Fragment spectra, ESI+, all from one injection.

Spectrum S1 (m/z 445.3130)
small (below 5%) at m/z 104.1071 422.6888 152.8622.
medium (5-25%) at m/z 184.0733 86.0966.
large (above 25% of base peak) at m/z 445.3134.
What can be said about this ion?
Small ions: 104.1071 C5H14NO+, 86.0966 C5H12N+. RT = 362 s

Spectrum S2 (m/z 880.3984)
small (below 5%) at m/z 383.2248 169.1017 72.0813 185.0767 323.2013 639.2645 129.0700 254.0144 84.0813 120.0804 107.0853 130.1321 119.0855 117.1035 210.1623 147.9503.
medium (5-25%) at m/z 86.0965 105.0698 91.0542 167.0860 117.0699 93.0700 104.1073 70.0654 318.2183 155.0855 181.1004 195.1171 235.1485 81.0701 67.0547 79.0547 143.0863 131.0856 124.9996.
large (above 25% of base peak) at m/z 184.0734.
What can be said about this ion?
Small ions: 155.0855 C12H11+, 143.0863 C11H11+, 131.0856 C10H11+, 117.0699 C9H9+, 105.0698 C8H9+, 104.1073 C5H14NO+, 93.0700 C7H9+, 91.0542 C7H7+, 86.0965 C5H12N+, 81.0701 C6H9+, 79.0547 C6H7+, 70.0654 C4H8N+, 67.0547 C5H7+. RT = 365 s

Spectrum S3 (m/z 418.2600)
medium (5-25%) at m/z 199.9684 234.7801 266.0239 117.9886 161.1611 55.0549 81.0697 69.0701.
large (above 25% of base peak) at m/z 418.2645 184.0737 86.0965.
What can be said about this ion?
Ranked ion formulas (unconfirmed): C24H36NO5+, score 0.10. Small ions: 86.0965 C5H12N+, 81.0697 C6H9+, 69.0701 C5H9+, 55.0549 C4H7+. RT = 371 s

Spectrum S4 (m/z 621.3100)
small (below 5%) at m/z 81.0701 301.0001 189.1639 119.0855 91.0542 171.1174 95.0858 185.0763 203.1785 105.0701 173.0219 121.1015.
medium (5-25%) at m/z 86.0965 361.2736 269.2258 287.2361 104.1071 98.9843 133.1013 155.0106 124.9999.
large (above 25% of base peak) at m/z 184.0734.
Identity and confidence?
Small ions: 133.1013 C10H13+, 104.1071 C5H14NO+, 86.0965 C5H12N+. RT = 376 s

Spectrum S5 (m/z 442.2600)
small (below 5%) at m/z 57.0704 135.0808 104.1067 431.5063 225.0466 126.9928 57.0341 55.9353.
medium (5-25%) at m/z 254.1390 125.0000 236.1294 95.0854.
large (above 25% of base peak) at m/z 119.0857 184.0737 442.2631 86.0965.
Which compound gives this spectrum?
Small ions: 119.0857 C9H11+, 95.0854 C7H11+, 86.0965 C5H12N+. RT = 396 s

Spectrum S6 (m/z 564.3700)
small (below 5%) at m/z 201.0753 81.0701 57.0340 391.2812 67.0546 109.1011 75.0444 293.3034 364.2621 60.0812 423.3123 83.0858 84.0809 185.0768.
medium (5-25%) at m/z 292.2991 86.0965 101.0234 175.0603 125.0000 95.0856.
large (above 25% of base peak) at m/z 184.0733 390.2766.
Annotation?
Ranked ion formulas (unconfirmed): C35H50NO5+, score 0.21. Small ions: 101.0234 C4H5O3+, 95.0856 C7H11+, 86.0965 C5H12N+. RT = 397 s

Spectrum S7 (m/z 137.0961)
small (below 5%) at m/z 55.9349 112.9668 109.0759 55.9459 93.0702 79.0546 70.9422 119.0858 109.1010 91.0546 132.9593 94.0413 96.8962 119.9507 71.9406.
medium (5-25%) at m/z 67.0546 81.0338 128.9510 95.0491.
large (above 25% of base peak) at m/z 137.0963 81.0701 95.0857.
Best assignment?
The ion is C9H13O+. A better scan would help confirm this. RT = 446 s.
Peak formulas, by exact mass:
137.0963 precursor
119.0858 C9H11+
109.1010 C8H13+
95.0857 C7H11+
95.0491 C6H7O+
93.0702 C7H9+
91.0546 C7H7+
81.0701 C6H9+
81.0338 C5H5O+
79.0546 C6H7+
67.0546 C5H7+

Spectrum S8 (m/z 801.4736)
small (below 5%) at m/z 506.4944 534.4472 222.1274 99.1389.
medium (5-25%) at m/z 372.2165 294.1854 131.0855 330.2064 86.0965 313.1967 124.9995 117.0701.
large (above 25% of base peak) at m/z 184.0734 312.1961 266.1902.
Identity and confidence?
Small ions: 131.0855 C10H11+, 117.0701 C9H9+, 86.0965 C5H12N+. RT = 451 s

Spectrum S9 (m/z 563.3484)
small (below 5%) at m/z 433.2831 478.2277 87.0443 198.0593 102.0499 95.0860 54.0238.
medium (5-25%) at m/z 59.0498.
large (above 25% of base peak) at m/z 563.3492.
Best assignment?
Small ions: 95.0860 C7H11+, 87.0443 C4H7O2+, 59.0498 C3H7O+. RT = 469 s

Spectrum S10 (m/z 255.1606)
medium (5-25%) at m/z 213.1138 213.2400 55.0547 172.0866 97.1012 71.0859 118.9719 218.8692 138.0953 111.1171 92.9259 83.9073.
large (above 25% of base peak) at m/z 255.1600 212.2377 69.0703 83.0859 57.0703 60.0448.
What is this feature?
Neutral losses: C3H6 to 213.1138. Small ions: 172.0866 C10H10N3+, 111.1171 C8H15+, 97.1012 C7H13+, 83.0859 C6H11+, 71.0859 C5H11+, 69.0703 C5H9+, 60.0448 C2H6NO+, 57.0703 C4H9+, 55.0547 C4H7+. RT = 708 s

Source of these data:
Sample origin: Mus musculus
Mass spectrometer: Q Exactive
Preparation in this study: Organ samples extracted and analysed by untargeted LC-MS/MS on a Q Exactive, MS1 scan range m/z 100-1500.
Sex: female
Material: heart
Title: ABX 3D Mouse Plates 22-28
Repository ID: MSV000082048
